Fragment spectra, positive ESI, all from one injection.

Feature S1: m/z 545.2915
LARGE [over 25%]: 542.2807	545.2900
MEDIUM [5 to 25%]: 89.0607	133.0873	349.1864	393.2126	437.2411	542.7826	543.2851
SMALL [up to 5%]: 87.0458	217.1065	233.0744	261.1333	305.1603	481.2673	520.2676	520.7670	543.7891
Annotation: Low-mass fragments fit 89.0607 C4H9O2+, 87.0458 C4H7O2+. Possible markers: 89.0607 (polyethylene glycol unit). No confident formula. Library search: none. Eluted at 4.2 min.

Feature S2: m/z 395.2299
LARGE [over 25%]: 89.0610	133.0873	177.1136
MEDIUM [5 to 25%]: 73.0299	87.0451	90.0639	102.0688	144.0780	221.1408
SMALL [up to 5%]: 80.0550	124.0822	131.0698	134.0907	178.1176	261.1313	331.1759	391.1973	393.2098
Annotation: Likely magnesium adduct ion: MgC18H33N3O5+. (p = 0.52). Eluted at 4.2 min.

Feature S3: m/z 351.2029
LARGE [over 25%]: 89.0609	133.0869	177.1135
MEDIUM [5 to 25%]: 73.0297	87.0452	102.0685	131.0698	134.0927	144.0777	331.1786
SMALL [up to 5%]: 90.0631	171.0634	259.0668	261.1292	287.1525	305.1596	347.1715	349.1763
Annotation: Low-mass fragments fit 89.0609 C4H9O2+, 87.0452 C4H7O2+, 73.0297 C3H5O2+. Possible markers: 89.0609 (polyethylene glycol unit). Tentative formulas, best first: C16H31O8+ (score 0.47, explains 78%). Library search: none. Eluted at 4.0 min.

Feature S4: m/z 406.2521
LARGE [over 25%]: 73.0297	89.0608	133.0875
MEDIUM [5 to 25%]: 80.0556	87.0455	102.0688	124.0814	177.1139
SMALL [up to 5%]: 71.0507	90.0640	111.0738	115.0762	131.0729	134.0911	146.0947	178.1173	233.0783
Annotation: Low-mass fragments fit 89.0608 C4H9O2+, 87.0455 C4H7O2+, 73.0297 C3H5O2+. Possible markers: 89.0608 (polyethylene glycol unit). No confident formula. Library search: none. Eluted at 4.2 min.

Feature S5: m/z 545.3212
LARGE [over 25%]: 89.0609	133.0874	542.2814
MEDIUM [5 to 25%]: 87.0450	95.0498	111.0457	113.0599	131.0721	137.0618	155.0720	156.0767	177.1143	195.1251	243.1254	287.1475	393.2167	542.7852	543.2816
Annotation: Low-mass fragments fit 111.0457 C6H7O2+, 89.0609 C4H9O2+, 87.0450 C4H7O2+. Possible markers: 89.0609 (polyethylene glycol unit). No confident formula. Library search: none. Eluted at 4.3 min.

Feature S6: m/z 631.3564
LARGE [over 25%]: 89.0607 [C4H9O2+]	111.0445 [C6H7O2+]	133.0867 [C6H13O3+]	155.0708 [C8H11O3+]	177.1134 [C8H17O4+]	629.3179
MEDIUM [5 to 25%]: 87.0454 [C4H7O2+]	99.0447 [C5H7O2+]	125.0601 [C7H9O2+]	129.0558 [C6H9O3+]	131.0712 [C6H11O3+]	134.0899	137.0600 [C8H9O2+]	173.0829 [C8H13O4+]	175.0976 [C8H15O4+]	199.0968 [C10H15O4+]	331.1752 [C16H27O7+]	631.3541 [C28H55O15+ (precursor)]
Annotation: Likely formula C28H54O15 ([M+H]+, ion C28H55O15+). (p = 0.74). Eluted at 3.9 min.
Possible structures for C28H54O15 [M+H]+ (probability): 5% OCCOCCOCCOCCOCCOCCOC1COC2C(OCCOCCOCCOCCOCCO)COC12 (in silico) | 4% O=C(O)CCCCC(=O)OCCOCCOCCOCCOCCOCCOCCOCCOCCOCCOCCO | 3% O=C(CCCCC(=O)OCCOCCOCCOCCOCCOCCO)OCCOCCOCCOCCOCCO (in silico) | 88% not listed

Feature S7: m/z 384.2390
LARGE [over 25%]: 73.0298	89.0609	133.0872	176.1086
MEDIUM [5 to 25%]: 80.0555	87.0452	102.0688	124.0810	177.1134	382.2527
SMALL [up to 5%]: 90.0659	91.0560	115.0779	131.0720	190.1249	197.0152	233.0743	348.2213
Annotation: Tentative formulas, best first: C20H34NO6+ (score 0.55, explains 71%). If C20H34NO6+: fragments: 190.1249 C12H16NO+, 176.1086 C11H14NO+, 133.0872 C6H13O3+, 89.0609 C4H9O2+, 87.0452 C4H7O2+, 73.0298 C3H5O2+. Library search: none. Eluted at 4.2 min.

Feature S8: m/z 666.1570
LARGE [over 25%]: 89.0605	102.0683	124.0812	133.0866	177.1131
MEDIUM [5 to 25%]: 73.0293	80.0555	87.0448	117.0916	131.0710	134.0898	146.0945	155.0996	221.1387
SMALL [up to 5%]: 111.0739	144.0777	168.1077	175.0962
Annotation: Low-mass fragments fit 89.0605 C4H9O2+, 87.0448 C4H7O2+, 73.0293 C3H5O2+. Possible markers: 89.0605 (polyethylene glycol unit). No confident formula. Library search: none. Eluted at 5.3 min.

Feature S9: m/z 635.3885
LARGE [over 25%]: 89.0607 [C4H9O2+ (piece *CCOCCO)]	133.0867 [C6H13O3+ (piece *CCOCCOCCO)]	177.1131 [C8H17O4+ (piece *CCOCCOCCOCCO)]
MEDIUM [5 to 25%]: 87.0453 [C4H7O2+]	131.0707 [C6H11O3+]	221.1401 [C10H21O5+ (piece *CCOCCOCCOCCOCCO)]
SMALL [up to 5%]: 90.0640	134.0900	175.0972 [C8H15O4+]	178.1167	635.3880 [C28H59O15+ (precursor)]
Annotation: [M+H]+ of C28H58O15, probably HO-PEG14-OH, OCCOCCOCCOCCOCCOCCOCCOCCOCCOCCOCCOCCOCCOCCO. Likely class: Organooxygen compounds. (p = 0.82). Eluted at 4.0 min.
Possible structures for C28H58O15 [M+H]+ (probability): 82% HO-PEG14-OH, OCCOCCOCCOCCOCCOCCOCCOCCOCCOCCOCCOCCOCCOCCO | 18% not listed

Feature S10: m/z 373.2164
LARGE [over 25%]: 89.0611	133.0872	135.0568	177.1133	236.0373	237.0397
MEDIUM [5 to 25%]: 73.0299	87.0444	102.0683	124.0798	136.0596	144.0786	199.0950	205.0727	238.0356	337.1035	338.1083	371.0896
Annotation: Low-mass fragments fit 89.0611 C4H9O2+, 87.0444 C4H7O2+, 73.0299 C3H5O2+. Possible markers: 89.0611 (polyethylene glycol unit). No confident formula. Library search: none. Eluted at 4.1 min.

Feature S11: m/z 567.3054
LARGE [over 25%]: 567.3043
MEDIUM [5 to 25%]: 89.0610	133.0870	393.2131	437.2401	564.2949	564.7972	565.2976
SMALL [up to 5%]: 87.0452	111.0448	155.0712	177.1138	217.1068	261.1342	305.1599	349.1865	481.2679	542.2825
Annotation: Low-mass fragments fit 89.0610 C4H9O2+, 87.0452 C4H7O2+. Possible markers: 89.0610 (polyethylene glycol unit). No confident formula. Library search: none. Eluted at 4.2 min.

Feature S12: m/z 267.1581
LARGE [over 25%]: 267.1584 [C15H23O4+ (precursor)]
MEDIUM [5 to 25%]: 123.0808 [C8H11O+]	249.1485 [C15H21O3+ (H2O lost)]
SMALL [up to 5%]: 109.0659 [C7H9O+]	130.0692	139.0738 [C8H11O2+]	145.0890	155.0778	165.0920 [C10H13O2+]	170.0150	193.0326	205.0982	211.0941	241.0520	250.1490
Annotation: The ion is C15H23O4+. This scan alone may not settle the call. (p = 0.92). Eluted at 3.9 min.

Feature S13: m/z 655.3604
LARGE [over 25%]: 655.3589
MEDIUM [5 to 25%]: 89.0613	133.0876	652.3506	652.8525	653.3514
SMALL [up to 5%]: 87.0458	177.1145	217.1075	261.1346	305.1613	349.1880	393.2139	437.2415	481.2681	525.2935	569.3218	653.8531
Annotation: Low-mass fragments fit 89.0613 C4H9O2+, 87.0458 C4H7O2+. Possible markers: 89.0613 (polyethylene glycol unit). No confident formula. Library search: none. Eluted at 4.4 min.

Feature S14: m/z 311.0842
LARGE [over 25%]: 108.0458 [C6H6NO+]	156.0131 [C6H6NO2S+]	156.0785
MEDIUM [5 to 25%]: 92.0510 [C6H6N+]	154.0631	155.0707 [C8H11O3+]	157.0814	173.0605	218.0253	245.1062 [C12H13N4O2+ (H2O2S lost)]	311.0841 [C12H15N4O4S+ (precursor)]
SMALL [up to 5%]: 109.0488	127.0515	141.0550 [C7H9O3+]	157.0157	230.0825
Annotation: [M+H]+ of C12H14N4O4S; a weak lead is Sulfadimethoxine, COc1cc(NS(=O)(=O)c2ccc(N)cc2)nc(OC)n1 or something close to it. This scan alone may not settle the call. (p = 0.57). Eluted at 4.3 min.
Possible structures for C12H14N4O4S [M+H]+ (probability): 20% Sulfadimethoxine, COc1cc(NS(=O)(=O)c2ccc(N)cc2)nc(OC)n1 | 6% Sulfadoxine, COc1ncnc(NS(=O)(=O)c2ccc(N)cc2)c1OC | 74% not listed

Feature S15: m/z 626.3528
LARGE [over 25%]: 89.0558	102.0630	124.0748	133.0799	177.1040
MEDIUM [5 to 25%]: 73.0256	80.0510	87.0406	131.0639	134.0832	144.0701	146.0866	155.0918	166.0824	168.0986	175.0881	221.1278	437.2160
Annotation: Tentative composition C32H52NO11+. This scan alone may not settle the call. Much of the strong signal is not assigned to this ion. Eluted at 5.2 min.

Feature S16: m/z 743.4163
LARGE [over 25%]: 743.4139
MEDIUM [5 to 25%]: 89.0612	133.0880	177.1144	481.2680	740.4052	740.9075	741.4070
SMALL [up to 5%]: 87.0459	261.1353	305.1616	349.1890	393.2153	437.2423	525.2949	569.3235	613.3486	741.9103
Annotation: Low-mass fragments fit 89.0612 C4H9O2+, 87.0459 C4H7O2+. Possible markers: 89.0612 (polyethylene glycol unit). No confident formula. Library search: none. Eluted at 4.5 min.

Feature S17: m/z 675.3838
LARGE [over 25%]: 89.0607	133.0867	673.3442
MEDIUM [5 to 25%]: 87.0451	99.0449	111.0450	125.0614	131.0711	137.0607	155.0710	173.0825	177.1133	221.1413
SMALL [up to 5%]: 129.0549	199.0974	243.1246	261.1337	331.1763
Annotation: Low-mass fragments fit 125.0614 C7H9O2+, 89.0607 C4H9O2+, 87.0451 C4H7O2+. Possible markers: 89.0607 (polyethylene glycol unit). No confident formula. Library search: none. Eluted at 3.9 min.

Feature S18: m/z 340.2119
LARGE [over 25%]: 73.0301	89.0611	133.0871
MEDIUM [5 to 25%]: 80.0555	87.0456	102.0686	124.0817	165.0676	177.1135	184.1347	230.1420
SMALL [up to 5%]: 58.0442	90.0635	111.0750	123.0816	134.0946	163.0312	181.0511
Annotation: Low-mass fragments fit 89.0611 C4H9O2+, 87.0456 C4H7O2+, 73.0301 C3H5O2+. Possible markers: 89.0611 (polyethylene glycol unit). No confident formula. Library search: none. Eluted at 4.0 min.

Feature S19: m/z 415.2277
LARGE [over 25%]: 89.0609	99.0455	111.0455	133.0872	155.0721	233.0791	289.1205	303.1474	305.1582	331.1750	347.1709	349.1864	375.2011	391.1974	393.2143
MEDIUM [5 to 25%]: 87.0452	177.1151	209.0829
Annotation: Low-mass fragments fit 89.0609 C4H9O2+, 87.0452 C4H7O2+. Possible markers: 89.0609 (polyethylene glycol unit). No confident formula. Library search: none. Eluted at 4.1 min.

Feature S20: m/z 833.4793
LARGE [over 25%]: 833.4790 [C36H74NaO19+ (precursor)]
SMALL [up to 5%]: 89.0612 [C4H9O2+]	133.0871 [C6H13O3+]	830.4514
Annotation: [M+Na]+ of C36H74O19; best candidate, uncertain: OCCOCCOCCOCCOCCOCCOCCOCCOCCOCCOCCOCCOCCOCCOCCOCCOCCOCCO. This ion alone may not settle the call. (p = 0.50). Eluted at 4.2 min.

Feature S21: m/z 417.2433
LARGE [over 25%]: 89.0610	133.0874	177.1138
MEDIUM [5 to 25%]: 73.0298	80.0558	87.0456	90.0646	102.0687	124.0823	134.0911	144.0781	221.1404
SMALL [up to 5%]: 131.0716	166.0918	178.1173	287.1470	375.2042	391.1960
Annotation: Likely magnesium adduct ion: MgC13H37N4O9+. (p = 0.59). Eluted at 4.2 min.

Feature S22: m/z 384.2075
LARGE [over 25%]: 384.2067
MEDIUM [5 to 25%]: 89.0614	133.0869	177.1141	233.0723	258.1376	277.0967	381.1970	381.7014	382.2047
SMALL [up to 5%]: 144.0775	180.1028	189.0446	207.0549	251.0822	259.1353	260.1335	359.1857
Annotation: Low-mass fragments fit 89.0614 C4H9O2+. Possible markers: 89.0614 (polyethylene glycol unit). No confident formula. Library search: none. Eluted at 4.1 min.

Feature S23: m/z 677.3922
LARGE [over 25%]: 89.0614	133.0879	177.1141	674.3634
MEDIUM [5 to 25%]: 87.0456 [C4H7O2+]	111.0460	131.0726	134.0912	137.0614 [C8H9O2+]	155.0726	175.0981	199.0993	239.1514	287.1526	331.1805	430.2032 [C16H28N7O7+]	674.8649	675.3649
Annotation: Tentative composition C32H53N8O8+. The call may need more than this one scan. (p = 0.53). Eluted at 4.5 min.

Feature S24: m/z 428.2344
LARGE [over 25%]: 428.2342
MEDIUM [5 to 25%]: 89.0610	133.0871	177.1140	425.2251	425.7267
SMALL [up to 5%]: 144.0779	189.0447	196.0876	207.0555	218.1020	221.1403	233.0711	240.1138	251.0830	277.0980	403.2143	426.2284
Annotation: Low-mass fragments fit 89.0610 C4H9O2+. Possible markers: 89.0610 (polyethylene glycol unit). No confident formula. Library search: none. Eluted at 4.2 min.

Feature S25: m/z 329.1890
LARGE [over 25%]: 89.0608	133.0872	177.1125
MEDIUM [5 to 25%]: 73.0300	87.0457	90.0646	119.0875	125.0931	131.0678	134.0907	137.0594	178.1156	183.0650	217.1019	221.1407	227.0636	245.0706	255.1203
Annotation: Low-mass fragments fit 89.0608 C4H9O2+, 87.0457 C4H7O2+, 73.0300 C3H5O2+. Possible markers: 89.0608 (polyethylene glycol unit). No confident formula. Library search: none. Eluted at 4.0 min.

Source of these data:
Species: Homo sapiens
Instrument: maXis
Material: feces (swab extract)
Extract: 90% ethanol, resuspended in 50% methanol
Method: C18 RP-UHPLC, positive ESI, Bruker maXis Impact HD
Title: feeding study
Keywords: human, fecal, swab wash test
